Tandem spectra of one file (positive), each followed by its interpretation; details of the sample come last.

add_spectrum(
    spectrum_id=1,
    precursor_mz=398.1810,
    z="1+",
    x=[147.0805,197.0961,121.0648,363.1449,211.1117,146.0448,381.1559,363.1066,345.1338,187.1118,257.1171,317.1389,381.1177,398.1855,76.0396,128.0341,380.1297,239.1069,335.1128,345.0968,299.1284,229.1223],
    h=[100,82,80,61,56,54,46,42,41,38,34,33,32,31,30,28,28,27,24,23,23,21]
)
Ion formula probably C19H28NO8+. Estimated probability 0.85. It comes off at 242 s.
Fragment ions: 121.0648: C8H9O+; 147.0805: C10H11O+; 187.1118: C13H15O+; 197.0961: C14H13O+; 211.1117: C15H15O+; 229.1223: C15H17O2+; 239.1069: C16H15O2+; 257.1171: C16H17O3+; 299.1284: C18H19O4+ (loss of CH9NO4); 317.1389: C18H21O5+ (loss of CH7NO3); 335.1128: C17H19O7+ (loss of C2H9NO); 345.1338: C19H21O6+ (loss of 2 H2O + NH3); 363.1449: C19H23O7+ (loss of H2O + NH3); 381.1559: C19H25O8+ (loss of NH3); 398.1855: C19H28NO8+ (precursor)

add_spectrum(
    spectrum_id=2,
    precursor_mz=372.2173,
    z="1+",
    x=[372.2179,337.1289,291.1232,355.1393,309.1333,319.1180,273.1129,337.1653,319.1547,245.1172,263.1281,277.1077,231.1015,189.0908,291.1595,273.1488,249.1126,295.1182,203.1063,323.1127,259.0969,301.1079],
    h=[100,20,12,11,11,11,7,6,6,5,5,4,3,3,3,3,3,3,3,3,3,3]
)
No annotation. It comes off at 283 s.

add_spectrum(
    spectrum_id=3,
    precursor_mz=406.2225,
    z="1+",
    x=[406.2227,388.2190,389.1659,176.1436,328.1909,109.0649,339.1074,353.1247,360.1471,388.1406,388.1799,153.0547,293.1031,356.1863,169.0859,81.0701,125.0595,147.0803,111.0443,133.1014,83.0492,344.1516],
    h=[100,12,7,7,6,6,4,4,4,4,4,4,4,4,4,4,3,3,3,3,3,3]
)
Ion formula probably C22H32NO6+. Estimated probability 0.55. It comes off at 301 s.
Fragment ions: 81.0701: C6H9+; 83.0492: C5H7O+; 109.0649: C7H9O+; 111.0443: C6H7O2+; 125.0595: C7H9O2+; 133.1014: C10H13+; 147.0803: C10H11O+; 153.0547: C8H9O3+; 169.0859: C9H13O3+; 176.1436: C12H18N+; 293.1031: C15H17O6+; 328.1909: C20H26NO3+ (loss of C2H6O3); 356.1863: C21H26NO4+ (loss of CH6O2); 406.2227: C22H32NO6+ (precursor)

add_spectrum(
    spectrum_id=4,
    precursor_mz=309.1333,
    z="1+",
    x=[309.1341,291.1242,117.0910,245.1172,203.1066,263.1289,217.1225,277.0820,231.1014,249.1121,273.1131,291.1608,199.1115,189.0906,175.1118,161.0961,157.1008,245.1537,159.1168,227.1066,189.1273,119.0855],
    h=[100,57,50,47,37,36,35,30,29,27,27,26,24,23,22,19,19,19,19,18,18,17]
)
Likely formula C16H20O6 ([M+H]+, ion C16H21O6+). Estimated probability 0.91. It comes off at 323 s.
Fragment ions: 117.0910: C6H13O2+; 119.0855: C9H11+; 157.1008: C12H13+; 159.1168: C12H15+; 161.0961: C11H13O+; 175.1118: C12H15O+; 189.0906: C12H13O2+; 189.1273: C13H17O+; 199.1115: C14H15O+; 203.1066: C13H15O2+; 217.1225: C14H17O2+ (loss of C2H4O4); 227.1066: C15H15O2+ (loss of CH6O4); 231.1014: C14H15O3+ (loss of C2H6O3); 245.1172: C15H17O3+ (loss of CH2O2 + H2O); 249.1121: C14H17O4+ (loss of C2H4O2); 273.1131: C16H17O4+ (loss of 2 H2O); 309.1341: C16H21O6+ (precursor)

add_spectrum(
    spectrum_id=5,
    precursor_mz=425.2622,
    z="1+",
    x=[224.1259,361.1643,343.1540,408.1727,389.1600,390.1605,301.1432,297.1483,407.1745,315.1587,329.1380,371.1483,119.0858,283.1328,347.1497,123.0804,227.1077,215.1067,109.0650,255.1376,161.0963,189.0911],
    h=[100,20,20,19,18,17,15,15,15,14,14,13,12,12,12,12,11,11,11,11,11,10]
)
Composition C20H38N2NaO6+; not identified further. Another ion of the same compound would help confirm this. It comes off at 337 s.

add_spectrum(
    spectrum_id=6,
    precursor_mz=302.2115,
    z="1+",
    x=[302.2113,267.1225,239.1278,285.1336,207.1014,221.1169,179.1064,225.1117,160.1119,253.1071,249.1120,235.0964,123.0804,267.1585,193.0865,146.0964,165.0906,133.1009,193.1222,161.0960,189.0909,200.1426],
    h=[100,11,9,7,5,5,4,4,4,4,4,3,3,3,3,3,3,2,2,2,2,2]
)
By mass alone: 160.1119 C11H14N+, 146.0964 C10H12N+, 133.1009 C10H13+. It comes off at 361 s.

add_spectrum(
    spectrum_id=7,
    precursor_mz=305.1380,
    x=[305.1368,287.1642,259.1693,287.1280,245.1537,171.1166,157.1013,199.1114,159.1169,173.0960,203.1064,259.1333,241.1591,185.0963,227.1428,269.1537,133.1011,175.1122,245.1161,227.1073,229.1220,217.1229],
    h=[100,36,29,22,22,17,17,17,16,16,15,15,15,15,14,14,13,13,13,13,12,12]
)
Composition C17H21O5+; not identified further. Estimated probability 0.99. It comes off at 451 s.
Fragment ions: 133.1011: C10H13+; 157.1013: C12H13+; 159.1169: C12H15+; 171.1166: C13H15+; 173.0960: C12H13O+; 175.1122: C12H15O+; 185.0963: C13H13O+; 199.1114: C14H15O+; 203.1064: C13H15O2+; 217.1229: C14H17O2+ (loss of C3H4O3); 227.1073: C15H15O2+ (loss of C2H6O3); 227.1428: C16H19O+ (loss of CH2O4); 229.1220: C15H17O2+ (loss of C2H4O3); 259.1333: C16H19O3+ (loss of CH2O2); 287.1280: C17H19O4+ (loss of H2O); 305.1368: C17H21O5+ (precursor)

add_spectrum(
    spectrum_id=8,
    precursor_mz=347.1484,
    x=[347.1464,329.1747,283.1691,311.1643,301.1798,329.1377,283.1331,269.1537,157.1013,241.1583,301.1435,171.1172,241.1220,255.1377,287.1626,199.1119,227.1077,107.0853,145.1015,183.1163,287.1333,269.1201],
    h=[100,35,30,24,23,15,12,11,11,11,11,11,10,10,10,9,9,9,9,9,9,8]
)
Mass differences fit H2O to 329.1377, CH2O2 to 301.1435, CH2O2 + H2O to 283.1331, C6H8O6 to 171.1172. By mass alone: 171.1172 C13H15+, 157.1013 C12H13+, 145.1015 C11H13+, 107.0853 C8H11+. It comes off at 452 s.

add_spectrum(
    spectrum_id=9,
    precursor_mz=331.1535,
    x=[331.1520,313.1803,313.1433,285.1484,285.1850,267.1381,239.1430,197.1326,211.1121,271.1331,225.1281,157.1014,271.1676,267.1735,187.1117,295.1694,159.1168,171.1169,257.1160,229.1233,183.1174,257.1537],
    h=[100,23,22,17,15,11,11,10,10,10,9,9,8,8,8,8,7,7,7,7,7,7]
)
Mass differences fit H2O to 313.1433, CH2O2 to 285.1484, C2H4O2 to 271.1331, CH2O2 + H2O to 267.1381. By mass alone: 171.1169 C13H15+, 159.1168 C12H15+, 157.1014 C12H13+. It comes off at 460 s.

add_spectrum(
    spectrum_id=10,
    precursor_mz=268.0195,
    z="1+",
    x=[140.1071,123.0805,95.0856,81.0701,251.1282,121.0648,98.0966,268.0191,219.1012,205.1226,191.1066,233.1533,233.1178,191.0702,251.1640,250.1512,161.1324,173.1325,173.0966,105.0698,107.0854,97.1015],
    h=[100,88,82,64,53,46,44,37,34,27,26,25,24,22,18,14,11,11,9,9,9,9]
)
Unknown. It comes off at 463 s.

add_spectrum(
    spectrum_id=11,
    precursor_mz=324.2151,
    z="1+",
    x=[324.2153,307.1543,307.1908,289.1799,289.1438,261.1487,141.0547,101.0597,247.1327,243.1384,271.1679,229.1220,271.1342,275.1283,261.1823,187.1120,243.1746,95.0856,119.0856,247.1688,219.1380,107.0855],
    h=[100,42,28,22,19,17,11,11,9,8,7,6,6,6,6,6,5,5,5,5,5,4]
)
Ion formula probably C16H31NNaO4+. Another ion of the same compound would help confirm this. It comes off at 464 s.

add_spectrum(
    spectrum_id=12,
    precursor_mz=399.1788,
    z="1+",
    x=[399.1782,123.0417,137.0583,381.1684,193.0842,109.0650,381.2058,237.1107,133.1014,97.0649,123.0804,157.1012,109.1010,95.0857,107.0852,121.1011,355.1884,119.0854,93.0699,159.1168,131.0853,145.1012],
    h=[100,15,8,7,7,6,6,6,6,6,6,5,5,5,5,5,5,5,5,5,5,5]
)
Mass differences fit H2O to 381.1684, CO2 to 355.1884. By mass alone: 159.1168 C12H15+, 157.1012 C12H13+, 145.1012 C11H13+, 133.1014 C10H13+, 131.0853 C10H11+, 121.1011 C9H13+, 119.0854 C9H11+, 109.1010 C8H13+, 109.0650 C7H9O+, 107.0852 C8H11+, 97.0649 C6H9O+, 95.0857 C7H11+, 93.0699 C7H9+. It comes off at 503 s.

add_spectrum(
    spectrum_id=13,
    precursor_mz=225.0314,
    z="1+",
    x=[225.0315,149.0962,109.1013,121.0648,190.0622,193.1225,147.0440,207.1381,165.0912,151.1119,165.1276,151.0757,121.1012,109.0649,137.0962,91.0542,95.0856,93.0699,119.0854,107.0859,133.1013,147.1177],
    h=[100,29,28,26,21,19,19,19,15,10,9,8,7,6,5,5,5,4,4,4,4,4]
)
By mass alone: 121.0648 C8H9O+, 109.0649 C7H9O+, 93.0699 C7H9+, 91.0542 C7H7+. Often a marker: 91.0542 (benzyl or tropylium); isomers are possible. It comes off at 507 s.

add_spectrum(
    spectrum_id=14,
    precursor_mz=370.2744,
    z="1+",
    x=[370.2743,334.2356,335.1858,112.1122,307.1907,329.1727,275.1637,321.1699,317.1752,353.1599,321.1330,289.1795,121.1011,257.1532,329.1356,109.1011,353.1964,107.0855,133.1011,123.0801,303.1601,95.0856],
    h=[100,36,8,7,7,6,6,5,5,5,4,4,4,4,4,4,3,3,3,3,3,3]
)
By mass alone: 133.1011 C10H13+, 121.1011 C9H13+, 112.1122 C7H14N+, 109.1011 C8H13+, 107.0855 C8H11+, 95.0856 C7H11+. It comes off at 518 s.

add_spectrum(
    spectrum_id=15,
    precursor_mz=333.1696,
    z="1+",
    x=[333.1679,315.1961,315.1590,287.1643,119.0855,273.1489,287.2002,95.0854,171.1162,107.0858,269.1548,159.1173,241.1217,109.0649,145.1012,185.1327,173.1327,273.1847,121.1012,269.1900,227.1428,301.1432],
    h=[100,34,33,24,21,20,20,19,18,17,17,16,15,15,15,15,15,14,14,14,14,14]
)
Composition C19H25O5+; not identified further. Estimated probability 1.00. It comes off at 547 s.
Fragment ions: 95.0854: C7H11+; 107.0858: C8H11+; 109.0649: C7H9O+; 119.0855: C9H11+; 121.1012: C9H13+; 145.1012: C11H13+; 159.1173: C12H15+; 171.1162: C13H15+; 173.1327: C13H17+; 185.1327: C14H17+; 227.1428: C16H19O+; 241.1217: C16H17O2+ (loss of C3H8O3); 273.1489: C17H21O3+ (loss of C2H4O2); 287.1643: C18H23O3+ (loss of CH2O2); 301.1432: C18H21O4+ (loss of CH4O); 315.1590: C19H23O4+ (loss of H2O); 333.1679: C19H25O5+ (precursor)

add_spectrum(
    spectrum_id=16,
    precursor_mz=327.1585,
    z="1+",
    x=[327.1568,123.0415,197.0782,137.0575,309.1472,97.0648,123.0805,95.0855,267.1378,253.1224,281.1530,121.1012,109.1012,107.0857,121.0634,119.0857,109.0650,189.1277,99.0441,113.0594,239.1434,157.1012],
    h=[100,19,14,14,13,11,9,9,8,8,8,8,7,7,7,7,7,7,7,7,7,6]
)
Mass differences fit H2O to 309.1472, CH2O2 to 281.1530, C2H4O2 to 267.1378. By mass alone: 157.1012 C12H13+, 121.1012 C9H13+, 119.0857 C9H11+, 113.0594 C6H9O2+, 109.1012 C8H13+, 109.0650 C7H9O+, 107.0857 C8H11+, 99.0441 C5H7O2+, 97.0648 C6H9O+, 95.0855 C7H11+. It comes off at 547 s.

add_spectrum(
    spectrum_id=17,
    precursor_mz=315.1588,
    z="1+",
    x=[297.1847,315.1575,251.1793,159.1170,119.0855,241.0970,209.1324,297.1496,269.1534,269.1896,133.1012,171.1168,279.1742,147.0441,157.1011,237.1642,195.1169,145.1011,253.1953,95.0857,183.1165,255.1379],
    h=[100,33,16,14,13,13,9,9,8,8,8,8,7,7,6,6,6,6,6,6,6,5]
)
Composition C19H23O4+; not identified further. It comes off at 548 s.

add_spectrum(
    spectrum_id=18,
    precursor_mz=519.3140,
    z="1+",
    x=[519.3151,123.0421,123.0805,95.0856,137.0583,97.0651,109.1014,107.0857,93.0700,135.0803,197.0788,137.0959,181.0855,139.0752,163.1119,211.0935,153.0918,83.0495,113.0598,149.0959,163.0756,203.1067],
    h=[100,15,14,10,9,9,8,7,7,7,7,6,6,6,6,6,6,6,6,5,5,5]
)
By mass alone: 163.1119 C11H15O+, 149.0959 C10H13O+, 137.0959 C9H13O+, 135.0803 C9H11O+, 113.0598 C6H9O2+, 109.1014 C8H13+, 107.0857 C8H11+, 97.0651 C6H9O+, 95.0856 C7H11+, 93.0700 C7H9+, 83.0495 C5H7O+. It comes off at 558 s.

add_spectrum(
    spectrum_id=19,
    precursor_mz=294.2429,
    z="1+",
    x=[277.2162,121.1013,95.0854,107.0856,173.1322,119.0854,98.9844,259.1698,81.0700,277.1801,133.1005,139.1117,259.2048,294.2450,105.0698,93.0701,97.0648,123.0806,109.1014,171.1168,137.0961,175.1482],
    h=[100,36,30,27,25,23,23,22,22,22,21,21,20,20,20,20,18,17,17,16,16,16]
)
Likely formula C18H28O2 ([M+NH4]+, ion C18H32NO2+). Estimated probability 0.84. It comes off at 560 s.
Fragment ions: 81.0700: C6H9+; 93.0701: C7H9+; 95.0854: C7H11+; 97.0648: C6H9O+; 105.0698: C8H9+; 107.0856: C8H11+; 109.1014: C8H13+; 119.0854: C9H11+; 121.1013: C9H13+; 133.1005: C10H13+; 137.0961: C9H13O+; 139.1117: C9H15O+; 175.1482: C13H19+; 259.2048: C18H27O+ (loss of H2O + NH3); 277.2162: C18H29O2+ (loss of NH3); 294.2450: C18H32NO2+ (precursor)

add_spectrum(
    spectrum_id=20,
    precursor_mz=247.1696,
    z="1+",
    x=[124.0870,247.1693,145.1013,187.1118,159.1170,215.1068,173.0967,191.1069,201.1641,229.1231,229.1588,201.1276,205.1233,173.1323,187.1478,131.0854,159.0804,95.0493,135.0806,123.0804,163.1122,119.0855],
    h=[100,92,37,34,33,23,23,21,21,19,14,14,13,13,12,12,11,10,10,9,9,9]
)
Composition C16H23O2+; not identified further. Estimated probability 1.00. It comes off at 571 s.
Fragment ions: 95.0493: C6H7O+; 119.0855: C9H11+; 131.0854: C10H11+; 135.0806: C9H11O+; 145.1013: C11H13+; 159.0804: C11H11O+ (loss of C5H12O); 159.1170: C12H15+ (loss of C4H8O2); 163.1122: C11H15O+ (loss of C5H8O); 173.0967: C12H13O+ (loss of C4H10O); 173.1323: C13H17+ (loss of C3H6O2); 187.1118: C13H15O+ (loss of C3H8O); 187.1478: C14H19+ (loss of C2H4O2); 191.1069: C12H15O2+ (loss of C4H8); 201.1276: C14H17O+ (loss of C2H6O); 201.1641: C15H21+ (loss of CH2O2); 205.1233: C13H17O2+ (loss of C3H6); 229.1588: C16H21O+ (loss of H2O); 247.1693: C16H23O2+ (precursor)

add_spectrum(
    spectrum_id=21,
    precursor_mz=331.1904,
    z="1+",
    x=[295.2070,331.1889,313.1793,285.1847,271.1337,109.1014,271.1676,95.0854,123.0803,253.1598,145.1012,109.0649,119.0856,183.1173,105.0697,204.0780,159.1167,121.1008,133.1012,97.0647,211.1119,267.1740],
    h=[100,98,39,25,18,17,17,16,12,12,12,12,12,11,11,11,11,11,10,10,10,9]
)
Composition C20H27O4+; not identified further. Estimated probability 0.99. It comes off at 578 s.
Fragment ions: 95.0854: C7H11+; 97.0647: C6H9O+; 105.0697: C8H9+; 109.0649: C7H9O+; 109.1014: C8H13+; 119.0856: C9H11+; 121.1008: C9H13+; 133.1012: C10H13+; 145.1012: C11H13+; 159.1167: C12H15+; 183.1173: C14H15+; 204.0780: C12H12O3+•; 211.1119: C15H15O+; 267.1740: C19H23O+ (loss of CH2O2 + H2O); 271.1337: C17H19O3+ (loss of C3H8O); 285.1847: C19H25O2+ (loss of CH2O2); 313.1793: C20H25O3+ (loss of H2O); 331.1889: C20H27O4+ (precursor)

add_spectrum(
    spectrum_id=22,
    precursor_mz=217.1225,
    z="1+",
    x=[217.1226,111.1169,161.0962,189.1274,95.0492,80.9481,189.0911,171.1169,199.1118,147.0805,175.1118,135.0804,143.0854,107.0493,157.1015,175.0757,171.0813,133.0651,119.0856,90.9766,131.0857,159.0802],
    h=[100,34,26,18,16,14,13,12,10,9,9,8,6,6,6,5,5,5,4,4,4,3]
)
Composition C14H17O2+; not identified further. Estimated probability 0.99. It comes off at 580 s.
Fragment ions: 95.0492: C6H7O+; 107.0493: C7H7O+; 119.0856: C9H11+ (loss of C5H6O2); 131.0857: C10H11+ (loss of C4H6O2); 133.0651: C9H9O+ (loss of C5H8O); 135.0804: C9H11O+ (loss of C5H6O); 143.0854: C11H11+ (loss of C3H6O2); 147.0805: C10H11O+ (loss of C4H6O); 157.1015: C12H13+ (loss of C2H4O2); 159.0802: C11H11O+ (loss of C3H6O); 161.0962: C11H13O+ (loss of C3H4O); 171.0813: C12H11O+ (loss of C2H6O); 171.1169: C13H15+ (loss of CH2O2); 175.0757: C11H11O2+ (loss of C3H6); 175.1118: C12H15O+ (loss of C2H2O); 189.0911: C12H13O2+ (loss of C2H4); 189.1274: C13H17O+ (loss of CO); 199.1118: C14H15O+ (loss of H2O); 217.1226: C14H17O2+ (precursor)

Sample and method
Source given for the study: environmental samples
Acquired on: Q Exactive
Run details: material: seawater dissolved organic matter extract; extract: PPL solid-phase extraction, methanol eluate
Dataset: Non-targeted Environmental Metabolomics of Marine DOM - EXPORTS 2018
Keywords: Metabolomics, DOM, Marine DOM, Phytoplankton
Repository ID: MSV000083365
